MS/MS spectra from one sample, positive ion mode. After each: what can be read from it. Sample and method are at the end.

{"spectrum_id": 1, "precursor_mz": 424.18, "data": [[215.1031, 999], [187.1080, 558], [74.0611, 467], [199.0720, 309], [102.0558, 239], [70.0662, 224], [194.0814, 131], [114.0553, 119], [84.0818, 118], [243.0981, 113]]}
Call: Low-mass fragments fit 102.0558 C4H8NO2+, 84.0818 C5H10N+, 74.0611 C3H8NO+, 70.0662 C4H8N+. Commonly read as 70.0662 (proline immonium), though other structures fit. RT = 363 s

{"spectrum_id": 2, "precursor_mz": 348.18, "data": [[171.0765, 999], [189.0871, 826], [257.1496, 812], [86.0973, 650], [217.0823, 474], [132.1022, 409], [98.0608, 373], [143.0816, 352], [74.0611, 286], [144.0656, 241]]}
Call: Low-mass fragments fit 86.0973 C5H12N+, 74.0611 C3H8NO+. Commonly read as 86.0973 (leucine or isoleucine immonium), though other structures fit. RT = 356 s

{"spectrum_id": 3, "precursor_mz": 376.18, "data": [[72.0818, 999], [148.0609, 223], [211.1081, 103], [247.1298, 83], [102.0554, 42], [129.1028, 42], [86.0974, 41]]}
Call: Low-mass fragments fit 72.0818 C4H10N+. RT = 364 s

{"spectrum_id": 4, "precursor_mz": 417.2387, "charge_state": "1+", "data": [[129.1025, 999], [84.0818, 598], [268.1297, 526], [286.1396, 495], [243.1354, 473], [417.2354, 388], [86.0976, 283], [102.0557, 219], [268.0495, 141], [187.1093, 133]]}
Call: Low-mass fragments fit 102.0557 C4H8NO2+, 86.0976 C5H12N+, 84.0818 C5H10N+. Commonly read as 86.0976 (leucine or isoleucine immonium), 84.0818 (lysine or pipecolate immonium), though other structures fit. RT = 360 s

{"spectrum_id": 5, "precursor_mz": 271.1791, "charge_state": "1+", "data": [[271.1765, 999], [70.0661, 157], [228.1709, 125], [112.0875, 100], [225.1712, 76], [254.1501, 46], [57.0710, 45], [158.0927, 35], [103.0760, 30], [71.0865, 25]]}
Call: Low-mass fragments fit 71.0865 C5H11+, 70.0661 C4H8N+, 57.0710 C4H9+. Commonly read as 70.0661 (proline immonium), though other structures fit. RT = 360 s

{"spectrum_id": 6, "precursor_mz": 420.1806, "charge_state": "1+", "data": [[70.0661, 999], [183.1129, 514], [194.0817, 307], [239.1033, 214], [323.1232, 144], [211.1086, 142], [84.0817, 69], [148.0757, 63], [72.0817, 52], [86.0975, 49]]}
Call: Low-mass fragments fit 84.0817 C5H10N+, 72.0817 C4H10N+, 70.0661 C4H8N+. Commonly read as 70.0661 (proline immonium), though other structures fit. RT = 356 s

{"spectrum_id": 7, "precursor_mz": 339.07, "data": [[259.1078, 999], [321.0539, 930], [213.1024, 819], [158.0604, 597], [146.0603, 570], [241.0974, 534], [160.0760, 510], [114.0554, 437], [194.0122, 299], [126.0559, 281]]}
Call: Unknown. RT = 359 s

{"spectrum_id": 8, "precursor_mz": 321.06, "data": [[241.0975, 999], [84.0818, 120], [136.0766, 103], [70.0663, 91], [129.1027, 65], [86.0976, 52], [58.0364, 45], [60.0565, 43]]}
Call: Low-mass fragments fit 86.0976 C5H12N+, 84.0818 C5H10N+, 70.0663 C4H8N+. RT = 365 s

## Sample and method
Sample origin: Streptomyces coelicolor
Instrument: Diones UltiMate 3000
Preparation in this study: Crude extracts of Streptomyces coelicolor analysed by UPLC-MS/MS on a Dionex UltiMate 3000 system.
Study: Streptomyces data August 2019
